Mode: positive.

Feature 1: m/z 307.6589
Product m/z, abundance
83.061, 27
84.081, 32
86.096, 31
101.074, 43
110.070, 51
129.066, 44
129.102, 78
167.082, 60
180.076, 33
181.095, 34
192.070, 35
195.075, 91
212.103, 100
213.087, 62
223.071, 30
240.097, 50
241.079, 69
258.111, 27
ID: By mass alone: 86.096 C5H12N+, 84.081 C5H10N+, 83.061 C4H7N2+. Retention 2.1 min.

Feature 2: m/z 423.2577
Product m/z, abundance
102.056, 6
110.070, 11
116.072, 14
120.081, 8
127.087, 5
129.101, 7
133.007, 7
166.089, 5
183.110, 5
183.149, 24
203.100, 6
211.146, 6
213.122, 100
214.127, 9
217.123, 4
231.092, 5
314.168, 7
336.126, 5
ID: C21H35N4O5+; most likely C21H34N4O5 as [M+H]+. No structure assigned. A better scan would help confirm this. (p = 0.80). Retention 2.2 min.
Peaks: 102.056 C4H8NO2+; 110.070 C5H8N3+; 116.072 C5H10NO2+; 120.081 C8H10N+; 127.087 C6H11N2O+; 129.101 C6H13N2O+; 183.110 C4H15N4O4+; 183.149 C10H19N2O+; 213.122 C10H17N2O3+; 217.123 C14H17O2+; 231.092 C16H11N2+; 314.168 C14H24N3O5+

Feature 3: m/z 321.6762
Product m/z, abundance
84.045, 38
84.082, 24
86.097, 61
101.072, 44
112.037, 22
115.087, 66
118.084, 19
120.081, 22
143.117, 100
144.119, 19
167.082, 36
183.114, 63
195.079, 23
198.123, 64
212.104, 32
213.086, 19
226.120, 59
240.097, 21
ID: By mass alone: 118.084 C5H12NO2+, 115.087 C5H11N2O+, 101.072 C4H9N2O+, 86.097 C5H12N+, 84.082 C5H10N+. Retention 3.1 min.

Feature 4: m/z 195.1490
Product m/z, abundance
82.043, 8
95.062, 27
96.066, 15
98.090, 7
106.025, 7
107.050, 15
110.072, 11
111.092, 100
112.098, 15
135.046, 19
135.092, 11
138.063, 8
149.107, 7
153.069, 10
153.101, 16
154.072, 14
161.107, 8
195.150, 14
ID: Tentative composition C11H19N2O+. (p = 0.69). Retention 3.7 min.
Peaks: 95.062 C5H7N2+; 107.050 C7H7O+ (C4H12N2 lost); 111.092 C6H11N2+ (C5H8O lost); 135.092 C8H11N2+ (C3H8O lost); 149.107 C9H13N2+ (C2H6O lost); 153.101 C8H13N2O+ (C3H6 lost); 161.107 C10H13N2+ (CH6O lost); 195.150 precursor

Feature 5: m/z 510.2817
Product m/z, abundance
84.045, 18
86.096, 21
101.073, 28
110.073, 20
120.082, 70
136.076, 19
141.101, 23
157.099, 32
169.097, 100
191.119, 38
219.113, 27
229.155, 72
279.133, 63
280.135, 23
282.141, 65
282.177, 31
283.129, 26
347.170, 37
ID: By mass alone: 101.073 C4H9N2O+, 86.096 C5H12N+, 84.045 C4H6NO+. Retention 4.2 min.

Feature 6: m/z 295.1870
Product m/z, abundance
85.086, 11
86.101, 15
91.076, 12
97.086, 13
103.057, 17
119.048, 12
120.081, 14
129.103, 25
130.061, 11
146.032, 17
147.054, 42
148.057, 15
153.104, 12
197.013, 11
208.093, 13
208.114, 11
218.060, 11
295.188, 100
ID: By mass alone: 153.104 C8H13N2O+, 91.076 C4H11O2+. Retention 4.5 min.

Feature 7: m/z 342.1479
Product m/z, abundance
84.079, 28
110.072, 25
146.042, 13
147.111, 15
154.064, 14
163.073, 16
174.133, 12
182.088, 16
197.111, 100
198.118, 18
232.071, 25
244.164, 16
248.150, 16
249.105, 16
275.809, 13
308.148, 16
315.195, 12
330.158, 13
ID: By mass alone: 147.111 C6H15N2O2+, 84.079 C5H10N+. Retention 4.7 min.

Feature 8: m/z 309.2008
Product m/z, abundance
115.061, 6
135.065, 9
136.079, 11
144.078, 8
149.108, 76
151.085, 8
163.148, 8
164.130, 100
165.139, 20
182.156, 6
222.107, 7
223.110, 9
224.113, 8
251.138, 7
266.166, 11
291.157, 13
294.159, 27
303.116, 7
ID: Candidate ion formulas, none certain: C13H29N2O6+ 0.54. If right, neutral C13H28N2O6, [M+H]+. Assuming C13H29N2O6+: fragment formulas: 224.113 C8H18NO6+, 165.139 C10H17N2+, 164.130 C7H18NO3+, 163.148 C12H19+, 149.108 C9H13N2+, 135.065 C5H11O4+. Retention 4.9 min.

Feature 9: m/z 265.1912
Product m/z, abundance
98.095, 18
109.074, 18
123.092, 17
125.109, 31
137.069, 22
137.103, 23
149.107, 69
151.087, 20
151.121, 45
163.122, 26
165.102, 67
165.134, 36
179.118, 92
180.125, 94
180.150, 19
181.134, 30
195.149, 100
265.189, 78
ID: Tentative composition C15H25N2O2+. (p = 0.79). Retention 5.2 min.
Peaks: 98.095 C6H12N+; 123.092 C7H11N2+; 125.109 C7H13N2+; 149.107 C9H13N2+; 151.087 C8H11N2O+; 163.122 C10H15N2+; 165.102 C9H13N2O+; 179.118 C10H15N2O+ (C5H10O lost); 181.134 C10H17N2O+ (C5H8O lost); 195.149 C11H19N2O+ (C4H6O lost); 265.189 precursor

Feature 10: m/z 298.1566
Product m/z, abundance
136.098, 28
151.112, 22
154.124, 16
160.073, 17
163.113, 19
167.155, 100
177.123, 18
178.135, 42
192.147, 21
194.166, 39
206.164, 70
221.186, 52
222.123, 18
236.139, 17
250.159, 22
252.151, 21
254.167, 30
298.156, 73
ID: Candidate ion formulas, none certain: C14H24N3O2S+ 0.11. Losses from the precursor: CO2 to 254.167, CH2O2 to 252.151. By mass alone: 167.155 C10H19N2+. Retention 5.2 min.

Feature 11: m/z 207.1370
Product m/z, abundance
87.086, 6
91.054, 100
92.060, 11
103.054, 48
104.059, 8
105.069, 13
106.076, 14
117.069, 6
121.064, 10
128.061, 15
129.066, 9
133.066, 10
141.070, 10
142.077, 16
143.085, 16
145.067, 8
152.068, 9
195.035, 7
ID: Tentative composition C13H19O2+. (p = 0.81). Retention 5.3 min.
Peaks: 91.054 C7H7+; 103.054 C8H7+; 105.069 C8H9+; 117.069 C9H9+ (C4H10O2 lost); 121.064 C8H9O+ (C5H10O lost); 133.066 C9H9O+ (C4H10O lost); 141.070 C11H9+ (C2H10O2 lost); 143.085 C11H11+ (C2H8O2 lost); 145.067 C10H9O+ (C3H10O lost)

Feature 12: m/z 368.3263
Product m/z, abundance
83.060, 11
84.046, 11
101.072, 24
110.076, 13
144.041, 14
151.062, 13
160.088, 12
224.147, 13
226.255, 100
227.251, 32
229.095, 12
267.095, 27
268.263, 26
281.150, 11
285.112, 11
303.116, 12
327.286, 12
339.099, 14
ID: By mass alone: 101.072 C4H9N2O+, 84.046 C4H6NO+. Retention 5.8 min.

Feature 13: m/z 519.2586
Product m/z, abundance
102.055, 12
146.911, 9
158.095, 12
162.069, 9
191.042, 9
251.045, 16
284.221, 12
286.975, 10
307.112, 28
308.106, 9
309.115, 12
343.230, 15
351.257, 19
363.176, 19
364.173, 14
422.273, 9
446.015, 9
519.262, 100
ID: Losses from the precursor: C6H8O6 to 343.230. By mass alone: 102.055 C4H8NO2+. Retention 8.1 min.

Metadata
Source given for the study: environmental samples
MS platform: maXis
Preparation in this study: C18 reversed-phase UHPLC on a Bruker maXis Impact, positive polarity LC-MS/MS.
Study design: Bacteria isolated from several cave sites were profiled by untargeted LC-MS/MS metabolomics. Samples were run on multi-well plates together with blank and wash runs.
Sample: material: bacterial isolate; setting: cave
Title: Cave Bacteria Metabolic Profiling
Accession: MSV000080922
